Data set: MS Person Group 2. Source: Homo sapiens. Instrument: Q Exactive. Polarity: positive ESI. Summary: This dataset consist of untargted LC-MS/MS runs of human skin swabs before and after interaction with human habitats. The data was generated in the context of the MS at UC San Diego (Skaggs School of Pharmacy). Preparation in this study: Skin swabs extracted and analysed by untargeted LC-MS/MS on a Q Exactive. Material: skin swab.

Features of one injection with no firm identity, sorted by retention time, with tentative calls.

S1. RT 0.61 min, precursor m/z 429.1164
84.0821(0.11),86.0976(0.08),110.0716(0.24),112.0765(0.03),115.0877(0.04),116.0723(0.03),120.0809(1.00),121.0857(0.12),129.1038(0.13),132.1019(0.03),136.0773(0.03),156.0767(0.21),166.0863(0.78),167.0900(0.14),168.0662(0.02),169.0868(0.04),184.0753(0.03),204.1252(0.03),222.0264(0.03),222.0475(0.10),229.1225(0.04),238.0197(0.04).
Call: Small ions: 156.0767 C6H10N3O2+, 120.0809 C8H10N+. Possible markers: 120.0809 (phenylalanine immonium). Formula: undetermined. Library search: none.

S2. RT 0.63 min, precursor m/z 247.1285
84.0450(0.19) [C4H6NO+],86.0970(1.00) [C5H12N+],87.0559(0.18) [C3H7N2O+],88.0398(0.36) [C3H6NO2+],104.0544(0.15),110.0240(0.14) [C5H4NO2+],112.0760(0.35) [C6H10NO+],115.0868(0.18) [C5H11N2O+],118.0865(0.44) [C5H12NO2+],124.0871(0.14),132.1019(0.60) [C6H14NO2+],141.1040(0.42),156.1019(0.13) [C8H14NO2+],166.0862(0.49) [C9H12NO2+],169.0880(0.19),183.1132(0.17) [C9H15N2O2+],184.0968(0.17) [C9H14NO3+],187.1105(0.30),201.1232(0.86) [C9H17N2O3+],212.0916(0.49) [C10H14NO4+],229.1181(0.25) [C10H17N2O4+],247.1299(0.40) [C10H19N2O5+ precursor].
Call: Likely formula C10H18N2O5 ([M+H]+, ion C10H19N2O5+). Class: Carboxylic acids and derivatives.
Possible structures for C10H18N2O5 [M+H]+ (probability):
  aspartylleucine, CC(C)CC(NC(=O)C(N)CC(=O)O)C(=O)O (0.30)
  Asp-Ile, CCC(C)C(NC(=O)C(N)CC(=O)O)C(=O)O (0.23)
  none of these (0.47)

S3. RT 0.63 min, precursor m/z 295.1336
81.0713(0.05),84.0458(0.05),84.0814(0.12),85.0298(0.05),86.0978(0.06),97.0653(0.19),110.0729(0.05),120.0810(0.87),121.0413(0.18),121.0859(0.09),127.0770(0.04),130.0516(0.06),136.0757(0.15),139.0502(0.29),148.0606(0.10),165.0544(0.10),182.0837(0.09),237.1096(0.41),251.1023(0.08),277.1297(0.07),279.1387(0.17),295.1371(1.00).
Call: Small ions: 120.0810 C8H10N+, 97.0653 C6H9O+, 84.0814 C5H10N+. Possible markers: 120.0810 (phenylalanine immonium). Formula: undetermined. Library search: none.

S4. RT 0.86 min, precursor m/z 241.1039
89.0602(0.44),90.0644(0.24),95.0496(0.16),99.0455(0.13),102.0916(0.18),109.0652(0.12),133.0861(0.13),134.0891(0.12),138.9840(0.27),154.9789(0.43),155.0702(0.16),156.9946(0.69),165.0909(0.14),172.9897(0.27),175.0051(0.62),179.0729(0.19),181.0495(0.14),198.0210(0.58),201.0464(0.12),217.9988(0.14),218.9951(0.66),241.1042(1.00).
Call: Small ions: 133.0861 C6H13O3+, 89.0602 C4H9O2+. Possible markers: 133.0861 (polyethylene glycol unit), 89.0602 (polyethylene glycol unit). Formula: undetermined. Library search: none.

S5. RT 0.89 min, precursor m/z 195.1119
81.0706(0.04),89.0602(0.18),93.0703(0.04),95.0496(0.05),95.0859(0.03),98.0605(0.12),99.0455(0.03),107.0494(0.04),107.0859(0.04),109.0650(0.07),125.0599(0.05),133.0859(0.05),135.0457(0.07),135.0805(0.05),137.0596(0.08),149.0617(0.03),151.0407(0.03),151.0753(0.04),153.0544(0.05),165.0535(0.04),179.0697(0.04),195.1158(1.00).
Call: Possibly a dimer of the ion at 98.0605. Small ions: 135.0805 C9H11O+, 133.0859 C6H13O3+, 125.0599 C7H9O2+, 109.0650 C7H9O+, 107.0859 C8H11+, 107.0494 C7H7O+, 98.0605 C5H8NO+, 95.0859 C7H11+, 95.0496 C6H7O+, 93.0703 C7H9+, 89.0602 C4H9O2+, 81.0706 C6H9+. Possible markers: 133.0859 (polyethylene glycol unit), 89.0602 (polyethylene glycol unit). Tentative formulas, best first: C10H15N2O2+ (score 0.30, explains 69%). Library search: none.

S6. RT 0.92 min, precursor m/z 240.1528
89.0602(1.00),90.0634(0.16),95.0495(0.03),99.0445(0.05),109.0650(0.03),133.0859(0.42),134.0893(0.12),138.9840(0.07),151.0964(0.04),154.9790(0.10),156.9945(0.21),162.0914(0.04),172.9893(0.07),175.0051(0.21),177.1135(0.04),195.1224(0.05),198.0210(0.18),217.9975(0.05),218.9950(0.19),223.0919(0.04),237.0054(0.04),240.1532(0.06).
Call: Likely formula C10H22O6 ([M+H]+, ion C10H23O6+). What was isolated is the M+1 isotope of that ion.

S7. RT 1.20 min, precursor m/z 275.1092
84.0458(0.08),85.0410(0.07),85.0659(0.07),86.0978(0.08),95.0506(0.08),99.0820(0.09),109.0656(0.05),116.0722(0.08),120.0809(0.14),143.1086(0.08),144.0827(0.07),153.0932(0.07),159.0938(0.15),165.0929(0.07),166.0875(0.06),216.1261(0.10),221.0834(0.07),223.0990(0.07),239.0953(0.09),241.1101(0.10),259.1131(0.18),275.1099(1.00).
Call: Small ions: 109.0656 C7H9O+. Formula: undetermined. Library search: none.

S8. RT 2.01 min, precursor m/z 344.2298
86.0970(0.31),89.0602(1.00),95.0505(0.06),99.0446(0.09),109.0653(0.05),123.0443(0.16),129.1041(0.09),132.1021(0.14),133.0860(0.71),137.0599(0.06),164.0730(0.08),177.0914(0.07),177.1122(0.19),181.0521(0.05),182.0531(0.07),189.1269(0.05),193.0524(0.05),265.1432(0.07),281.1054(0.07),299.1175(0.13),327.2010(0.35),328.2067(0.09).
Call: Small ions: 133.0860 C6H13O3+, 132.1021 C6H14NO2+, 123.0443 C7H7O2+, 109.0653 C7H9O+, 99.0446 C5H7O2+, 89.0602 C4H9O2+, 86.0970 C5H12N+. Possible markers: 133.0860 (polyethylene glycol unit), 89.0602 (polyethylene glycol unit), 86.0970 (leucine or isoleucine immonium). Formula: undetermined. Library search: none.

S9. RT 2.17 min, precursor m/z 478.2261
85.0290(0.43) [C4H5O2+],87.0446(0.22) [C4H7O2+],97.0288(0.42) [C5H5O2+],107.0494(1.00) [C7H7O+],108.0529(0.08),115.0392(0.56) [C5H7O3+],127.0391(0.15) [C6H7O3+],133.0496(0.45) [C5H9O4+],145.0514(0.18),149.0597(0.23) [C9H9O2+],149.0960(0.52) [C10H13O+],150.0780(0.09),151.0389(0.08) [C8H7O3+],173.0597(0.11) [C11H9O2+],173.0960(0.09) [C12H13O+],191.1092(0.08),203.0703(0.10) [C12H11O3+],215.1065(0.12) [C14H15O2+],233.0809(0.07) [C13H13O4+],233.1165(0.08) [C14H17O3+],245.1169(0.08) [C15H17O3+],275.1276(0.06).
Call: [M+NH4]+ of C21H32O11; a weak lead is CC(CCc1ccc(O)cc1)OC1OC(COC2OCC(O)(CO)C2O)C(O)C(O)C1O or something close to it. Class: Fatty Acyls.
Possible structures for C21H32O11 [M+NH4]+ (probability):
  CC(CCc1ccc(O)cc1)OC1OC(COC2OCC(O)(CO)C2O)C(O)C(O)C1O (0.63)
  CC(CCc1ccc(O)cc1)OC1OC(COC2OC(CO)C(O)C2O)C(O)C(O)C1O (0.06)
  CC(CCc1ccc(O)cc1)OC1OC(COC2OCC(O)C(O)C2O)C(O)C(O)C1O (0.03)
  none of these (0.28)

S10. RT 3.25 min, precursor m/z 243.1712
81.0704(0.04) [C6H9+],91.0547(0.05) [C7H7+],93.0703(0.05) [C7H9+],95.0860(0.09) [C7H11+],97.1016(0.04),107.0858(0.03),109.1015(0.23) [C8H13+],111.0807(0.03),111.1171(0.03),119.0857(0.09) [C9H11+],125.0963(0.06),133.1012(0.05) [C10H13+],136.1121(0.04),137.0961(0.18) [C9H13O+],154.1226(0.97) [C9H16NO+],155.1066(0.12) [C9H15O2+],155.1260(0.11),161.0961(0.03),180.1015(0.04) [C10H14NO2+],198.1487(0.04),200.1645(1.00) [C11H22NO2+],201.1678(0.16).
Call: Likely formula C12H22N2O3 ([M+H]+, ion C12H23N2O3+).

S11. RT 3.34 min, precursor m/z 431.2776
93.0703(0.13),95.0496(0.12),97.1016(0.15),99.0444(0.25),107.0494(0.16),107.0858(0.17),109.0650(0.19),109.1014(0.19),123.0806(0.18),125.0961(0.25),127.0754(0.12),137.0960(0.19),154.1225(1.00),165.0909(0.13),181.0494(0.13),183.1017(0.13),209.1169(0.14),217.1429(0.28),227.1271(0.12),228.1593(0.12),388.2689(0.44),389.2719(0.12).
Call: Small ions: 127.0754 C7H11O2+, 109.1014 C8H13+, 109.0650 C7H9O+, 107.0858 C8H11+, 107.0494 C7H7O+, 99.0444 C5H7O2+, 97.1016 C7H13+, 95.0496 C6H7O+, 93.0703 C7H9+. Formula: undetermined. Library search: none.

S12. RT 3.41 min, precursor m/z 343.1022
81.0705(0.05) [C6H9+],85.0290(0.05) [C4H5O2+],95.0495(0.05) [C6H7O+],95.0860(0.06) [C7H11+],97.0653(0.05) [C6H9O+],99.0444(0.08) [C5H7O2+],107.0859(0.06) [C8H11+],109.0651(0.05) [C7H9O+],109.1015(0.05) [C8H13+],123.0806(0.08),125.0962(0.07),127.1118(0.07) [C8H15O+],140.0467(0.08),155.0702(0.07) [C8H11O3+],155.1065(0.06) [C9H15O2+],181.0494(1.00) [C9H9O4+],182.0528(0.12),209.1534(0.13),227.1673(0.07),267.1587(0.05),291.1999(0.07),309.2111(0.05).
Call: Best ion formula, uncertain: C15H19O9+.

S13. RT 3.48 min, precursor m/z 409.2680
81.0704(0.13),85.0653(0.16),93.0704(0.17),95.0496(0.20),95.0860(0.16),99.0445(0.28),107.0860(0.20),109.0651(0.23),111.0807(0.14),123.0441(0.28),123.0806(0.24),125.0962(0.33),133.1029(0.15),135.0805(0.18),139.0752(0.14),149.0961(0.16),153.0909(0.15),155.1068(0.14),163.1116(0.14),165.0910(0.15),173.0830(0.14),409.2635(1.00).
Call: Small ions: 155.1068 C9H15O2+, 135.0805 C9H11O+, 123.0441 C7H7O2+, 111.0807 C7H11O+, 109.0651 C7H9O+, 107.0860 C8H11+, 99.0445 C5H7O2+, 95.0860 C7H11+, 95.0496 C6H7O+, 93.0704 C7H9+, 85.0653 C5H9O+, 81.0704 C6H9+. Tentative formulas, best first: C22H37N2O5+ (score 0.20, explains 95%). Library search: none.

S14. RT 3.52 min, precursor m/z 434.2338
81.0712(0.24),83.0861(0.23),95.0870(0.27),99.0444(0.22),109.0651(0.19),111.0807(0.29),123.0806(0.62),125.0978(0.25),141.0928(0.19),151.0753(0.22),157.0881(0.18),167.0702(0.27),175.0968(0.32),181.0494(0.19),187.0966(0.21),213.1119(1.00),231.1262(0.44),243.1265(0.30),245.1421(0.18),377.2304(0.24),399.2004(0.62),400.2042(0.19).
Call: Small ions: 111.0807 C7H11O+, 109.0651 C7H9O+, 99.0444 C5H7O2+, 83.0861 C6H11+. Formula: undetermined. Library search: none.

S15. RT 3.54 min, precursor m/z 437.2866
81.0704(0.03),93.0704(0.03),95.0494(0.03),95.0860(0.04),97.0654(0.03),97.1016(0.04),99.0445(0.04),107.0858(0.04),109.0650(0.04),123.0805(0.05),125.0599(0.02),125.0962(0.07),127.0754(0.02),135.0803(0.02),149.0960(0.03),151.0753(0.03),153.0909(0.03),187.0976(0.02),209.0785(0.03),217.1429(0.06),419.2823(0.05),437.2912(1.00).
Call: Small ions: 127.0754 C7H11O2+, 125.0599 C7H9O2+, 109.0650 C7H9O+, 107.0858 C8H11+, 99.0445 C5H7O2+, 97.1016 C7H13+, 97.0654 C6H9O+, 95.0860 C7H11+, 95.0494 C6H7O+, 93.0704 C7H9+, 81.0704 C6H9+. Tentative formulas, best first: C23H42NaO6+ (score 0.14, explains 94%). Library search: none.
